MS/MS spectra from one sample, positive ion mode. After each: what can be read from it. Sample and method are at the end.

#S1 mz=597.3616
moz=267.1204 y=100 label=C12H20NaO5+; moz=339.1419 y=48 label=C15H24NaO7+; moz=439.2310 y=47 label=C21H36NaO8+; moz=211.0942 y=45 label=C9H16NaO4+; moz=223.1308 y=41 label=C11H20NaO3+; moz=138.0288 y=39
moz=79.0156 y=22 label=C3H4NaO+; moz=139.0368 y=22 label=C5H8NaO3+; moz=395.2038 y=21 label=C19H32NaO7+; moz=455.2250 y=20 label=C21H36NaO9+
Call: C30H54NaO10+; most likely C30H54O10 as [M+Na]+. No structure assigned. Another ion of the same compound would help confirm this. Elutes at 471 s.

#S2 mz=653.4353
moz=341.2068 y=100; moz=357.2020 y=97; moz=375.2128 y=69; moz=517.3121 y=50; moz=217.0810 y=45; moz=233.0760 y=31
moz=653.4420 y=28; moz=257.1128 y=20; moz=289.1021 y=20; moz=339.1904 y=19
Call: Unknown. Elutes at 471 s.

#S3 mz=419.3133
moz=419.3134 y=100 label=C24H44NaO4+ precursor; moz=401.3019 y=19 label=C24H42NaO3+; moz=95.0856 y=5 label=C7H11+; moz=69.0703 y=3 label=C5H9+; moz=149.0237 y=3; moz=274.7982 y=3
moz=57.0702 y=3 label=C4H9+; moz=93.0699 y=3 label=C7H9+; moz=64.9777 y=2; moz=391.1956 y=2
Call: Tentative composition C24H44NaO4+. Elutes at 472 s.

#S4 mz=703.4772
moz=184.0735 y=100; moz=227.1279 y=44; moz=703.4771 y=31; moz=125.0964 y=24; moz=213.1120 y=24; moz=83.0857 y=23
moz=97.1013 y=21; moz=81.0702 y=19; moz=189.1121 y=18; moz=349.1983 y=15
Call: Low-mass fragments fit 125.0964 C8H13O+, 97.1013 C7H13+, 83.0857 C6H11+, 81.0702 C6H9+. Elutes at 470 s.

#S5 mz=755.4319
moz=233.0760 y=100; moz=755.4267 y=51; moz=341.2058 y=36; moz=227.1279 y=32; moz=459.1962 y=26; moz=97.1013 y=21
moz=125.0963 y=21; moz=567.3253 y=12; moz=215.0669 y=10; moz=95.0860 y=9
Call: Formula candidates: C38H63N2O13+ (score 0.10, explains 87%). Low-mass fragments fit 125.0963 C8H13O+, 97.1013 C7H13+, 95.0860 C7H11+. Elutes at 471 s.

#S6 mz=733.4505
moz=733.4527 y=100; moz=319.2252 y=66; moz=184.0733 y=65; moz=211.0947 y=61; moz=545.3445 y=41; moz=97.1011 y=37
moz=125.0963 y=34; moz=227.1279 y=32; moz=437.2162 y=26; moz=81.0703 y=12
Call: Formula candidates: C39H66NaO11+ (score 0.16, explains 82%). Low-mass fragments fit 125.0963 C8H13O+, 97.1011 C7H13+, 81.0703 C6H9+. Elutes at 466 s.

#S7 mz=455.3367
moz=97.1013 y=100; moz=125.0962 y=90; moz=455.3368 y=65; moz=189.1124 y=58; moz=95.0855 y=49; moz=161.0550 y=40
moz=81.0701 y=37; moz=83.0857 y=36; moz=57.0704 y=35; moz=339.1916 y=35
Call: Formula candidates: C26H47O6+ (score 0.70, explains 86%). The first would be C26H46O6 as [M+H]+. If C26H47O6+: fragment formulas: 189.1124 C9H17O4+, 125.0962 C8H13O+, 97.1013 C7H13+, 95.0855 C7H11+, 83.0857 C6H11+, 81.0701 C6H9+, 57.0704 C4H9+. Elutes at 470 s.

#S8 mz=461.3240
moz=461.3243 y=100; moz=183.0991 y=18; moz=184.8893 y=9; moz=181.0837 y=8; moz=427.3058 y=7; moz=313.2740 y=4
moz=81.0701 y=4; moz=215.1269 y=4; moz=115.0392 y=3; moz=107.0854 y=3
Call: Low-mass fragments fit 115.0392 C5H7O3+, 107.0854 C8H11+, 81.0701 C6H9+. Elutes at 472 s.

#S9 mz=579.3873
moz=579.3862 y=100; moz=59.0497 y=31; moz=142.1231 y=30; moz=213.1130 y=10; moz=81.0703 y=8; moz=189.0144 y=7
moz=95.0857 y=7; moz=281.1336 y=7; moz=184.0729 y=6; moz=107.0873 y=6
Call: Formula candidates: C27H56N4O7P+ (score 0.16, explains 83%). Low-mass fragments fit 142.1231 C8H16NO+, 95.0857 C7H11+, 81.0703 C6H9+, 59.0497 C3H7O+. Elutes at 466 s.

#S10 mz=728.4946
moz=227.1281 y=100 label=C12H19O4+; moz=125.0963 y=42 label=C8H13O+; moz=189.1124 y=40 label=C9H17O4+; moz=97.1013 y=31 label=C7H13+; moz=523.3629 y=27 label=C30H51O7+; moz=397.2222 y=26 label=C21H33O7+
moz=183.1386 y=24 label=C11H19O2+; moz=279.2322 y=23 label=C18H31O2+; moz=81.0701 y=22 label=C6H9+; moz=415.2337 y=20 label=C21H35O8+
Call: Tentative composition C39H70NO11+. Elutes at 467 s.

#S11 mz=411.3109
moz=97.1012 y=100 label=C7H13+; moz=125.0964 y=82 label=C8H13O+; moz=71.0859 y=76 label=C5H11+; moz=99.0805 y=71 label=C6H11O+; moz=189.1124 y=56 label=C9H17O4+; moz=83.0857 y=50 label=C6H11+
moz=81.0699 y=47 label=C6H9+; moz=67.0545 y=43 label=C5H7+; moz=199.0733 y=37; moz=277.2163 y=37 label=C18H29O2+
Call: Tentative composition C24H43O5+. Another ion of the same compound would help confirm this. Elutes at 463 s.

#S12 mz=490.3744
moz=285.2422 y=100 label=C17H33O3+; moz=227.1281 y=72 label=C12H19O4+; moz=245.1386 y=58 label=C12H21O5+; moz=211.0943 y=49; moz=189.1124 y=46 label=C9H17O4+; moz=125.0962 y=42 label=C8H13O+
moz=97.1013 y=33 label=C7H13+; moz=455.3369 y=32 label=C26H47O6+; moz=71.0859 y=16 label=C5H11+; moz=57.0704 y=15 label=C4H9+
Call: Tentative composition C26H52NO7+. Elutes at 465 s.

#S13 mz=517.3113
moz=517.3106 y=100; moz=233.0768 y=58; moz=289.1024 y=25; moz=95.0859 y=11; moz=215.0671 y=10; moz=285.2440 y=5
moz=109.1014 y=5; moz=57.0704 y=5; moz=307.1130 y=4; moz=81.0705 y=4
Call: Low-mass fragments fit 109.1014 C8H13+, 95.0859 C7H11+, 81.0705 C6H9+, 57.0704 C4H9+. Elutes at 468 s.

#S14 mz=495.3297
moz=495.3296 y=100 label=C26H48NaO7+ precursor; moz=211.0943 y=30 label=C9H16NaO4+; moz=285.2419 y=10 label=C17H33O3+; moz=89.0598 y=5; moz=267.1201 y=4 label=C12H20NaO5+; moz=95.0854 y=3 label=C7H11+
moz=57.0703 y=3 label=C4H9+; moz=71.0859 y=2 label=C5H11+; moz=184.0736 y=2; moz=104.1071 y=2
Call: Tentative composition C26H48NaO7+. Elutes at 465 s.

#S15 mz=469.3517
moz=189.1123 y=100 label=C9H17O4+; moz=368.3542 y=51; moz=125.0960 y=43 label=C8H13O+; moz=311.2943 y=38 label=C20H39O2+; moz=102.0915 y=31; moz=97.1013 y=30 label=C7H13+
moz=369.3571 y=23; moz=171.1018 y=17 label=C9H15O3+; moz=109.1014 y=16 label=C8H13+; moz=81.0701 y=16 label=C6H9+
Call: Tentative composition C27H49O6+. Elutes at 463 s.
